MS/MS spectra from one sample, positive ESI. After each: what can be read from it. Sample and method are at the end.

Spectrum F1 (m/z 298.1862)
strong (>30%): 87.045 [C4H7O2+] 89.060 [C4H9O2+] 90.056 96.081 103.039 [C4H7O3+ (C8H21NO4 lost)] 121.086 [C5H13O3+ (C7H15NO4 lost)] 131.070 [C6H11O3+ (C6H17NO4 lost)] 133.086 [C6H13O3+ (C6H15NO4 lost)] 186.113 [C9H16NO3+ (C3H12O4 lost)] 206.082 207.123 [C9H19O5+ (C3H9NO2 lost)] 224.128 234.077 252.088 280.083 280.120
medium (5-30%): 69.070 [C5H9+] 74.097 114.092 119.085 [C9H11+ (C3H17NO7 lost)] 162.091 [C10H12NO+ (C2H16O6 lost)] 168.138 [C10H18NO+ (C2H10O6 lost)] 190.086 234.113 252.125 253.128 262.072 262.108
Result: Tentative composition C12H28NO7+. Confidence 0.52. RT = 1.8 min

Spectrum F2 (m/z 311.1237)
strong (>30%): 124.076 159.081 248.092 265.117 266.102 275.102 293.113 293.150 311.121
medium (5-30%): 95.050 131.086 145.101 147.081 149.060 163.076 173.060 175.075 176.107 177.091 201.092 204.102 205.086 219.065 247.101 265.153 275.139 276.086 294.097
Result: Mass differences fit NH3 to 294.097, H2O + NH3 to 276.086. By mass alone: 147.081 C10H11O+, 131.086 C10H11+, 124.076 C7H10NO+, 95.050 C6H7O+. RT = 1.9 min

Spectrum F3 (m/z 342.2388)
strong (>30%): 131.118 [C6H15N2O+] 152.107 [C9H14NO+ (C8H18N2O3 lost)] 194.118 [C11H16NO2+ (C6H16N2O2 lost)] 212.128 [C11H18NO3+ (C6H14N2O lost)]
medium (5-30%): 98.060 [C5H8NO+] 114.092 [C6H12NO+] 176.107 [C11H14NO+ (C6H18N2O3 lost)] 342.239 [precursor]
weak (<5%): 110.060 132.102 [C6H14NO2+] 166.123
Result: Ion C17H32N3O4+, likely [M+H]+ of C17H31N3O4; structure open. Confidence 0.74. RT = 1.9 min

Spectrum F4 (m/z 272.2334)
strong (>30%): 114.092 [C6H12NO+ (C8H18N2O lost)] 128.107 [C7H14NO+ (C7H16N2O lost)] 227.176 [C12H23N2O2+ (C2H7N lost)]
medium (5-30%): 58.030 [C2H4NO+] 96.081 [C6H10N+ (C8H20N2O2 lost)] 112.076 [C6H10NO+ (C8H20N2O lost)] 128.071 [C6H10NO2+ (C8H20N2 lost)] 145.134 [C7H17N2O+ (C7H13NO lost)] 209.165 [C12H21N2O+ (C2H9NO lost)] 255.170
weak (<5%): 71.086 100.076 [C5H10NO+ (C9H20N2O lost)] 111.045 208.097 226.107 254.102
Result: Tentative composition C14H30N3O2+. The call may need more than this one scan. Confidence 0.62. RT = 1.9 min

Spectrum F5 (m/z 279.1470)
strong (>30%): 114.092 [C6H12NO+ (C6H12ClNO2 lost)] 262.121 [C12H21ClNO3+ (NH3 lost)]
medium (5-30%): 84.081 [C5H10N+ (C7H14ClNO3 lost)] 95.050 [C6H7O+ (C6H17ClN2O2 lost)] 96.081 [C6H10N+ (C6H14ClNO3 lost)] 124.076 [C7H10NO+ (C5H14ClNO2 lost)] 132.102 [C6H14NO2+ (C6H10ClNO lost)] 243.127 [C12H20ClN2O+ (2 H2O lost)] 244.111 [C12H19ClNO2+ (H2O + NH3 lost)] 261.134
weak (<5%): 67.055 69.070 [C5H9+] 112.076 [C6H10NO+ (C6H14ClNO2 lost)] 148.052 [C6H11ClNO+ (C6H13NO2 lost)] 173.096 187.076 233.083
Result: Tentative composition C12H24ClN2O3+. Confidence 0.56. RT = 1.9 min

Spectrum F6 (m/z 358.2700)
strong (>30%): 114.092 [C6H12NO+] 227.175 [C12H23N2O2+ (C6H13NO2 lost)] 358.270 [precursor]
medium (5-30%): 69.071 [C5H9+] 70.066 [C4H8N+] 74.097 [C4H12N+] 84.081 [C5H10N+] 96.081 [C6H10N+] 97.065 [C6H9O+] 100.076 [C5H10NO+] 115.095 126.092 [C7H12NO+] 131.118 [C6H15N2O+] 192.138 210.149 214.144 [C11H20NO3+ (C7H16N2O lost)] 228.179 244.205 248.091 294.098 295.083 340.103
weak (<5%): 101.060 [C5H9O2+] 113.107 [C6H13N2+] 128.107 [C7H14NO+] 178.123 [C11H16NO+ (C7H20N2O3 lost)] 245.207 303.328
Result: Ion C18H36N3O4+, likely [M+H]+ of C18H35N3O4; structure open. Confidence 0.76. RT = 1.9 min.
Candidates for C18H35N3O4 [M+H]+, with the chance of each: 6-[6-(6-aminohexanoylamino)hexanoylamino]hexanoic acid, NCCCCCC(=O)NCCCCCC(=O)NCCCCCC(=O)O: 0.10; other: 0.90

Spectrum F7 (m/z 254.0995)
strong (>30%): 254.101 [precursor]
medium (5-30%): 96.081 [C6H10N+ (C4H7NaO5 lost)] 105.070 [C8H9+ (C2H8NNaO5 lost)] 109.101 [C8H13+ (C2H4NNaO5 lost)] 110.060 [C6H8NO+ (C4H9NaO4 lost)] 114.091 [C6H12NO+ (C4H5NaO4 lost)] 124.076 [C7H10NO+ (C3H7NaO4 lost)] 139.087 140.069 [C5H11NNaO2+ (C5H6O3 lost)] 162.090 [C8H13NNaO+ (C2H4O4 lost)] 164.071 [C9H10NO2+ (CH7NaO3 lost)] 166.086 [C9H12NO2+ (CH5NaO3 lost)] 180.102 [C10H14NO2+ (H3NaO3 lost)] 190.086 191.071 192.102 194.080 [C8H13NNaO3+ (C2H4O2 lost)] 194.118 208.060 208.096 [C9H15NNaO3+ (CH2O2 lost)] 220.033 220.053 222.076 226.107 236.055 236.091 [C10H15NNaO4+ (H2O lost)] 236.130 236.164
Result: Ion C10H17NNaO5+, likely [M+Na]+ of C10H17NO5; structure open. Another ion of the same compound would help confirm this. Confidence 0.85. RT = 1.9 min

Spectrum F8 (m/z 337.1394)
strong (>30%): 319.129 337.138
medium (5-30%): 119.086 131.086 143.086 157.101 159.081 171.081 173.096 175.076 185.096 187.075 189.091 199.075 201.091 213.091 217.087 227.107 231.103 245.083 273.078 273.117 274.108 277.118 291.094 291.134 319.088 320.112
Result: Mass differences fit CH2O2 to 291.134. By mass alone: 173.096 C12H13O+, 171.081 C12H11O+, 159.081 C11H11O+, 143.086 C11H11+, 131.086 C10H11+, 119.086 C9H11+. RT = 2.0 min

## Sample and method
Source given for the study: environmental samples
Acquired on: Q Exactive HF
Study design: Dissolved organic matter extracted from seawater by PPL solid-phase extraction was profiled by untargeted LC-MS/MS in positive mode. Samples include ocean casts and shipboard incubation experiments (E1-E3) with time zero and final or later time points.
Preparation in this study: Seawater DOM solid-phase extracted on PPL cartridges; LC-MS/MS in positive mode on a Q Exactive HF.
Material: seawater dissolved organic matter
Method: LC-MS/MS positive mode, Q Exactive HF
Setting: incubation experiment E1
Extract: PPL solid-phase extraction
Project: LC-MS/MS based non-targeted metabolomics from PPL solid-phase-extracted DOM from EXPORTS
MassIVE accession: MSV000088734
